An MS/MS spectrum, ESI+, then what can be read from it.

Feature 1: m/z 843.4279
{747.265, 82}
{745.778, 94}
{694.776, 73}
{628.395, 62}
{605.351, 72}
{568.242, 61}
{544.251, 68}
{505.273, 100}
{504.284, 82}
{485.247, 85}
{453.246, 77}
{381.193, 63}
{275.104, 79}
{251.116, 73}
Tentative composition C38H60N8NaO12+. Another ion of the same compound would help confirm this. Retention 194 s.

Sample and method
Organism: Staphylococcus aureus
Mass spectrometer: maXis
Study design: Staphylococcus aureus isolates were obtained from patients with atopic dermatitis, from lesional and nonlesional skin sites. Extracts were analysed by LC-MS/MS to profile the metabolites of the isolates.
Extract: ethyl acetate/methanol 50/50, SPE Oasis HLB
Clinical group: atopic dermatitis
Material: bacterial isolate extract
Dataset: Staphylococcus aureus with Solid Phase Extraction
